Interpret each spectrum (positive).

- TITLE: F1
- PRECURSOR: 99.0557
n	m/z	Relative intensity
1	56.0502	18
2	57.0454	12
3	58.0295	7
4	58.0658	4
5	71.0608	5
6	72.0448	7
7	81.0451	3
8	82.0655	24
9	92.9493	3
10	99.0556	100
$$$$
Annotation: Composition C4H7N2O+; not identified further. Confidence 1.00. Observed at 9.2 min.
Annotated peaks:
  56.0502 = C3H6N+ (HNCO lost)
  57.0454 = C2H5N2+ (C2H2O lost)
  58.0295 = C2H4NO+ (C2H3N lost)
  71.0608 = C3H7N2+ (CO lost)
  72.0448 = C3H6NO+ (HCN lost)
  81.0451 = C4H5N2+ (H2O lost)
  99.0556 = C4H7N2O+ (precursor)

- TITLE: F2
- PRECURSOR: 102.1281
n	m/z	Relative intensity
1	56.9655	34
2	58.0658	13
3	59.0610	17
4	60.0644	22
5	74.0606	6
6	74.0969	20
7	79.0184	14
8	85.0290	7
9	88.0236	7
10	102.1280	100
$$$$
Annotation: Best ion formula, uncertain: C6H16N+. Observed at 9.2 min.

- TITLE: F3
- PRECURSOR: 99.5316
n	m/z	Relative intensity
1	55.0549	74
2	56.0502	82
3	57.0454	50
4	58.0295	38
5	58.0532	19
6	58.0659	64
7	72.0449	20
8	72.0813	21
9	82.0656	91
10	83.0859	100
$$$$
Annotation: No confident formula. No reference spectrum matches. Observed at 9.2 min.

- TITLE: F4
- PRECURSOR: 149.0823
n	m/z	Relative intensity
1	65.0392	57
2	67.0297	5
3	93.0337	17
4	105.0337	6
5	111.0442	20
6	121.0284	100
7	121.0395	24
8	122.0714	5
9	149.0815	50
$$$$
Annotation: Composition C7H9N4+; not identified further. This scan alone may not settle the call. Observed at 9.2 min.

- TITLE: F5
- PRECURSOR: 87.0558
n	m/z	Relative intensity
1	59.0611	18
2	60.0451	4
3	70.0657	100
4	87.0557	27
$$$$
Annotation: Best ion formula, uncertain: C3H7N2O+. This spectrum alone may not be enough to confirm it. Observed at 9.2 min.

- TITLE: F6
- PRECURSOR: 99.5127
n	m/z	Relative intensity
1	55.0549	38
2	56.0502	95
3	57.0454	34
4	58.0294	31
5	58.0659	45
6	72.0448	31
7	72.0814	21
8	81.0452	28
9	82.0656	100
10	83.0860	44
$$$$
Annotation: No confident formula. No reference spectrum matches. Observed at 9.3 min.

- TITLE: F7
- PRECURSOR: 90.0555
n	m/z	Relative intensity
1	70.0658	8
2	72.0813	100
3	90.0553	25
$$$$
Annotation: Composition C3H8NO2+; not identified further. Much of the strong signal is not assigned to this ion. Observed at 9.3 min.

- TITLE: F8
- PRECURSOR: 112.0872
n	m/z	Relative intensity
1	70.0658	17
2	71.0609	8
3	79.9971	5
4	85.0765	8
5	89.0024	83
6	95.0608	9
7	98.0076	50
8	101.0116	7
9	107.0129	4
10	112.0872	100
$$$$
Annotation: Ion C5H10N3+, likely [M+H]+ of C5H9N3; structure open. Observed at 9.3 min.

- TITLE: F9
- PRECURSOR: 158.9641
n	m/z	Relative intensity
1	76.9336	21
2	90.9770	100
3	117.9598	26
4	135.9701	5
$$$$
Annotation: Likely inorganic or metal-containing ion. Confidence 0.80. Observed at 9.3 min.

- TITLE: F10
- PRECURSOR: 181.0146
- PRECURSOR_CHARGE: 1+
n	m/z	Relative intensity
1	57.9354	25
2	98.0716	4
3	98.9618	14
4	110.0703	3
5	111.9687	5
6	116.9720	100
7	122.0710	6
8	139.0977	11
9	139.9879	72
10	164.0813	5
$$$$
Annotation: Likely inorganic or metal-containing ion. Confidence 0.80. Observed at 9.3 min.

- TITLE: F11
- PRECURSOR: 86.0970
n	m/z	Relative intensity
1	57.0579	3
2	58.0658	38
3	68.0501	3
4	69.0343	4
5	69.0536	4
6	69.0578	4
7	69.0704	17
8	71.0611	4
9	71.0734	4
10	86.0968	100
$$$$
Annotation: Ion C5H12N+, likely [M+H]+ of C5H11N; structure open. Confidence 0.77. Observed at 9.3 min.
Ranked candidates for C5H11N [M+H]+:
  0.06 pentan-3-imine, CCC(=N)CC
  0.04 pentan-2-imine, CCCC(C)=N
  0.90 other
Annotated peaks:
  58.0658 = C3H8N+ (C2H4 lost)
  69.0704 = C5H9+ (NH3 lost)
  86.0968 = C5H12N+ (precursor)

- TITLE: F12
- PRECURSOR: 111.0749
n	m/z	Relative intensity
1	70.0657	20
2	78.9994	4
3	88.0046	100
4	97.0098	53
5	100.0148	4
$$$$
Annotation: Best ion formula, uncertain: C5H8N3+. What was isolated is the M+1 isotope of that ion. Observed at 9.3 min.

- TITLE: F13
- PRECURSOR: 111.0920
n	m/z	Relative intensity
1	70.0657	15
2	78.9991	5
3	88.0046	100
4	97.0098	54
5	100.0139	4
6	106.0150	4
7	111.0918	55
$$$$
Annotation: Best ion formula, uncertain: C6H11N2+. May be an in-source fragment. Much of the strong signal is not assigned to this ion. Observed at 9.3 min.

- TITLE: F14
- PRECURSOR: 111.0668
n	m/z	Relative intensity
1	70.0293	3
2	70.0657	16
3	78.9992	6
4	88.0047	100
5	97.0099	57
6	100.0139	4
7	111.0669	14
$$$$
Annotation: Best ion formula, uncertain: C4H7N4+. This spectrum alone may not be enough to confirm it. Much of the strong signal is not assigned to this ion. Observed at 9.3 min.

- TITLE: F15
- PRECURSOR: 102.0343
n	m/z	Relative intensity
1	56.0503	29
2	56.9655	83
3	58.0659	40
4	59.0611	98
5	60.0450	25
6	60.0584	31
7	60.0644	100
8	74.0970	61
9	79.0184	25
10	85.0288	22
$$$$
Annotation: No confident formula. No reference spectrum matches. Observed at 9.3 min.

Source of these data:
Acquired on: Q Exactive Plus
Material: backyard soil
Method: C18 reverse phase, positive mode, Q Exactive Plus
Setting: city: Norman
Extract: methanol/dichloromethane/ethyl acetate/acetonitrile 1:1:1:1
State: OK
Title: Universtiy of Oklahoma USA soils 2019
Repository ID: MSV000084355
